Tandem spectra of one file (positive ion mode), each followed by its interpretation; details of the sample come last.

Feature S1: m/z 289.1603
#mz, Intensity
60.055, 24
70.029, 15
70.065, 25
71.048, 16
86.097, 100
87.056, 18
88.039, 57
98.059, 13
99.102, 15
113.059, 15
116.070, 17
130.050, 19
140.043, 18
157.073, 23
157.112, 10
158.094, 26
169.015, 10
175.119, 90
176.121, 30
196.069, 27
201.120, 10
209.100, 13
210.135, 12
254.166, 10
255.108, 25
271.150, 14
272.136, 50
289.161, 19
Neutral losses: H2O to 271.150. Formula candidates: C10H21N6O4+ (81% of fragment height). The first would be C10H20N6O4 as [M+H]+. If C10H21N6O4+: main product ions: 272.136 C10H18N5O4+, 271.150 C10H19N6O3+, 210.135 C9H16N5O+, 175.119 C6H15N4O2+, 157.073 C5H9N4O2+, 130.050 C5H8NO3+, 116.070 C5H10NO2+, 113.059 C6H9O2+, 88.039 C3H6NO2+, 87.056 C3H7N2O+, 86.097 C5H12N+, 71.048 C4H7O+, 70.065 C4H8N+, 70.029 C3H4NO+.

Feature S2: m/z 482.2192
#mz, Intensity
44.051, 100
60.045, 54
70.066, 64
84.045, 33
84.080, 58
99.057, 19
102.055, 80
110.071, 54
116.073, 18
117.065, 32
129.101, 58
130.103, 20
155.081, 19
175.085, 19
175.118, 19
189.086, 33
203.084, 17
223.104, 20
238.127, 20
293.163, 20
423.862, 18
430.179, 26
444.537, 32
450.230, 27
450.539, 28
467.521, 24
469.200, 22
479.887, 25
By mass alone: 117.065 C4H9N2O2+, 102.055 C4H8NO2+, 84.080 C5H10N+, 84.045 C4H6NO+, 70.066 C4H8N+, 60.045 C2H6NO+. Commonly read as 84.080 (lysine or pipecolate immonium), 84.045 (glutamate or glutamine fragment), 70.066 (proline immonium), though other structures fit.

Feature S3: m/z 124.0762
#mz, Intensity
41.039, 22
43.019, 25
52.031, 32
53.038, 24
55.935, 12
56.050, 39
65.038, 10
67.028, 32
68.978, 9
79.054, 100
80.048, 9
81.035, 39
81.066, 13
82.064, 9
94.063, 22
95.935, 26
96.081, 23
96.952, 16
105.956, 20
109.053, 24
Ion formula probably C7H10NO+.
Annotated peaks: 41.039 C3H5+ (C4H5NO lost); 53.038 C4H5+ (C3H5NO lost); 56.050 C3H6N+ (C4H4O lost); 65.038 C5H5+ (C2H5NO lost); 79.054 C6H7+ (CH3NO lost); 80.048 C5H6N+ (C2H4O lost); 82.064 C5H8N+ (C2H2O lost); 96.081 C6H10N+ (CO lost)

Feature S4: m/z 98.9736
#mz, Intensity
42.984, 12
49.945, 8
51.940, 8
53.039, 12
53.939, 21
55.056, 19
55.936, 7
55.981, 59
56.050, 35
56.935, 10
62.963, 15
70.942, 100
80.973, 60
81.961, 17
Likely inorganic or metal-containing ion. This scan alone may not settle the call.

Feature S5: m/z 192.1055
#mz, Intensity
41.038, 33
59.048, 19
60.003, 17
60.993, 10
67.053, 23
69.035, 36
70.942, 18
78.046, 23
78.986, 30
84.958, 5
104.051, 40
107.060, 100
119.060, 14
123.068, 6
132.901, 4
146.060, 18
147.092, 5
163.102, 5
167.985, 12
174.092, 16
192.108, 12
By mass alone: 59.048 C3H7O+, 41.038 C3H5+.

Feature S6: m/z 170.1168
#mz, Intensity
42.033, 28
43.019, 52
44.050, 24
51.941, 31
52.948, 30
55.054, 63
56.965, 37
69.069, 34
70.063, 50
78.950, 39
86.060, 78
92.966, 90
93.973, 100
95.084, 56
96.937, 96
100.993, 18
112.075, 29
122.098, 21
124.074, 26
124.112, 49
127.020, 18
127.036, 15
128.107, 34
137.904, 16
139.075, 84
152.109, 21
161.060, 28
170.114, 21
Ion C9H16NO2+, likely [M+H]+ of C9H15NO2; structure open. Some main peaks are unassigned, so the spectrum may be mixed.

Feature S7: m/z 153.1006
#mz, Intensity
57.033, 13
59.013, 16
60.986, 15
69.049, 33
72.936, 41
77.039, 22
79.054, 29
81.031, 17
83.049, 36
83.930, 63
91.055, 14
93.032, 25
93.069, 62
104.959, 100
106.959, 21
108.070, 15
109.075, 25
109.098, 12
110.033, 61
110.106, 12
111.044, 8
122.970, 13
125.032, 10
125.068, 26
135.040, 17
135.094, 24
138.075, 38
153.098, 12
By mass alone: 93.069 C7H9+, 79.054 C6H7+, 77.039 C6H5+, 57.033 C3H5O+.

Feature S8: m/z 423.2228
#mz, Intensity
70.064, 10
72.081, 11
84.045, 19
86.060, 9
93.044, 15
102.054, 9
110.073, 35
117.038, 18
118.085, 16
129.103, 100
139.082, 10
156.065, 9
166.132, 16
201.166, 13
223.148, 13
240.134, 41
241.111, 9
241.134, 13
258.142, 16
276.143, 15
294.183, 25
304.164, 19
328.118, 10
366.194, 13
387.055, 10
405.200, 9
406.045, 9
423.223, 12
Likely Glu-Lys-Phe, NCCCCC(NC(=O)C(N)CCC(=O)O)C(=O)NC(Cc1ccccc1)C(=O)O or a close isomer (C20H30N4O6, [M+H]+). Likely class: Polypeptides. This scan alone may not settle the call.
Annotated peaks: 70.064 C4H8N+; 72.081 C4H10N+; 84.045 C4H6NO+; 86.060 C4H8NO+; 93.044 C5H5N2+; 129.103 C6H13N2O+; 156.065 C7H10NO3+; 223.148 C17H19+; 240.134 C11H18N3O3+; 241.134 C15H17N2O+; 276.143 C12H22NO6+; 304.164 C16H22N3O3+; 423.223 C20H31N4O6+ precursor
Possible structures for C20H30N4O6 [M+H]+ (probability): Glu-Lys-Phe, NCCCCC(NC(=O)C(N)CCC(=O)O)C(=O)NC(Cc1ccccc1)C(=O)O (0.70); not listed (0.30)

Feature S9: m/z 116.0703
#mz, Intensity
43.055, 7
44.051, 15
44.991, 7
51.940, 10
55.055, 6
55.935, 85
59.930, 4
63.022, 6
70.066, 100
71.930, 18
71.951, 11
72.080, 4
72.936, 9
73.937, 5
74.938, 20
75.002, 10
[M+H]+ of C5H9NO2, probably Proline, O=C(O)C1CCCN1. Some main peaks are unassigned, so the spectrum may be mixed.

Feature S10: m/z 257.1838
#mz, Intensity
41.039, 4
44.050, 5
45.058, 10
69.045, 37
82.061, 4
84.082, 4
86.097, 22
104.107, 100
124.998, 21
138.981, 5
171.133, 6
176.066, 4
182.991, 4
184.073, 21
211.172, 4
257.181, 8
By mass alone: 104.107 C5H14NO+, 86.097 C5H12N+, 44.050 C2H6N+. Commonly read as 104.107 (choline), though other structures fit. Formula candidates: C13H25N2O3+ (54% of fragment height).

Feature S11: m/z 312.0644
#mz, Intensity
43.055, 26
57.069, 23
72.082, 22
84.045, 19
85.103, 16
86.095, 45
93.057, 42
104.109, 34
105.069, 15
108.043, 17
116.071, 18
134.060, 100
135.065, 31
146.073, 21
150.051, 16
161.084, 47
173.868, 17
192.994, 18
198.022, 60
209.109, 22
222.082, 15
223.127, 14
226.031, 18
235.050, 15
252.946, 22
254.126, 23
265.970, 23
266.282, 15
By mass alone: 116.071 C5H10NO2+, 105.069 C8H9+, 84.045 C4H6NO+, 72.082 C4H10N+, 57.069 C4H9+, 43.055 C3H7+. Commonly read as 84.045 (glutamate or glutamine fragment), though other structures fit. Formula candidates: C12H14N3O5S+ (67% of fragment height).

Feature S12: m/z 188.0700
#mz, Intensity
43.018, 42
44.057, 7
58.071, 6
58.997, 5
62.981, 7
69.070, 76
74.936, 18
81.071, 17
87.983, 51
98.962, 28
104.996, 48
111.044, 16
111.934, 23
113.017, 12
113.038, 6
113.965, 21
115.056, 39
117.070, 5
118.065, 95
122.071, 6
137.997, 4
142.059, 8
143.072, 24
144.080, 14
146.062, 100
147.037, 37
The ion is C11H10NO2+.

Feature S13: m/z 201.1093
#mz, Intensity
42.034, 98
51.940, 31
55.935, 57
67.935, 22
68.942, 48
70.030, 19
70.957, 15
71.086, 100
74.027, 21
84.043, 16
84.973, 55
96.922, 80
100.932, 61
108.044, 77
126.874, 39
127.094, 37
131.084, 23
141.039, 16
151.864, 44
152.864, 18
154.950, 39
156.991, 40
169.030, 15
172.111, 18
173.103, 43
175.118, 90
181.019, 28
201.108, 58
By mass alone: 71.086 C5H11+, 42.034 C2H4N+.

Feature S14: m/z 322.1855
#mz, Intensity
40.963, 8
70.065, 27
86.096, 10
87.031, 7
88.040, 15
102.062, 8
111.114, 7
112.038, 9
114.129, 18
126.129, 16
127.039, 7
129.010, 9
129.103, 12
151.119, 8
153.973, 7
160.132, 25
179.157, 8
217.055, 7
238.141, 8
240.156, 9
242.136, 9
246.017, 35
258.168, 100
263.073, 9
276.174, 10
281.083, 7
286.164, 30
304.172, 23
Ion formula probably C14H28NO7+.
Annotated peaks: 70.065 C4H8N+; 86.096 C5H12N+; 88.040 C3H6NO2+; 112.038 C5H6NO2+; 114.129 C7H16N+; 127.039 C6H7O3+; 160.132 C8H18NO2+; 242.136 C12H20NO4+ (C2H8O3 lost); 258.168 C13H24NO4+ (CH2O2 + H2O lost); 286.164 C14H24NO5+ (2 H2O lost)

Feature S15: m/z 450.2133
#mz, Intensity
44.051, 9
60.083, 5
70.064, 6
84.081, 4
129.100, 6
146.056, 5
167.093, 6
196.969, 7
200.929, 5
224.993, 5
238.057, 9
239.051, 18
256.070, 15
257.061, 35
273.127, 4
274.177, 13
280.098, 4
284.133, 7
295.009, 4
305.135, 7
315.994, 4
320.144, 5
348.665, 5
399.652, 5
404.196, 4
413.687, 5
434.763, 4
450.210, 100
By mass alone: 84.081 C5H10N+, 70.064 C4H8N+, 44.051 C2H6N+. Commonly read as 70.064 (proline immonium), though other structures fit.

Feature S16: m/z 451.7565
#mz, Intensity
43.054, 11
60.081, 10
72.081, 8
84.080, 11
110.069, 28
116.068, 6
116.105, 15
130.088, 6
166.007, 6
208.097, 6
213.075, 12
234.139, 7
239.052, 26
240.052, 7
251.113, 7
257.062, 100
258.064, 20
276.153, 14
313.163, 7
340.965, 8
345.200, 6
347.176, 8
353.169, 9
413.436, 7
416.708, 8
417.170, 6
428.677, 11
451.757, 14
By mass alone: 84.080 C5H10N+, 72.081 C4H10N+, 60.081 C3H10N+, 43.054 C3H7+.

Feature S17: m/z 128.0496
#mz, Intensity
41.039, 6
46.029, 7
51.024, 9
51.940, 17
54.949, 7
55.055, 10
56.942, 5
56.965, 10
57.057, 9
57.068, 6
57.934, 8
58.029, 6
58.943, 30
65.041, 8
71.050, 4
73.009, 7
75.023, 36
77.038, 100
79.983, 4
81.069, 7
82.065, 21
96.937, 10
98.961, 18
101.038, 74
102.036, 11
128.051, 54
Ion formula probably C9H6N+. This spectrum alone may not be enough to confirm it.

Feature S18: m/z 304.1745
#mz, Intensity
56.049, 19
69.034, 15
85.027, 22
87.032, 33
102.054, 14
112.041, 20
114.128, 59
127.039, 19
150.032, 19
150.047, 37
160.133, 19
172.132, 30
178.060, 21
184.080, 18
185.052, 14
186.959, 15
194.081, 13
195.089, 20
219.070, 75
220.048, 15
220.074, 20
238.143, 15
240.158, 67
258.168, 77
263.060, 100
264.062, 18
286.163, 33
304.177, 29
The ion is C14H26NO6+. Another ion of the same compound would help confirm this.
Annotated peaks: 56.049 C3H6N+; 69.034 C4H5O+; 102.054 C4H8NO2+; 114.128 C7H16N+; 127.039 C6H7O3+; 160.133 C8H18NO2+; 172.132 C9H18NO2+; 184.080 C5H14NO6+; 238.143 C13H20NO3+ (CH6O3 lost); 240.158 C13H22NO3+ (CH2O2 + H2O lost); 258.168 C13H24NO4+ (CH2O2 lost); 286.163 C14H24NO5+ (H2O lost); 304.177 C14H26NO6+ precursor

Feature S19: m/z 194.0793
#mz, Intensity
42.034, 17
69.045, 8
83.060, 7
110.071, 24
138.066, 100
By mass alone: 83.060 C4H7N2+, 69.045 C3H5N2+, 42.034 C2H4N+. Formula candidates: C10H12NO3+ (69% of fragment height).

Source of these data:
Organism: Homo sapiens
Acquired on: 6545 Q-TOF LC/MS
Dataset: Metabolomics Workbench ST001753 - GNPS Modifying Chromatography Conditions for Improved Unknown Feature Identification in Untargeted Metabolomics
Tags: GNPS
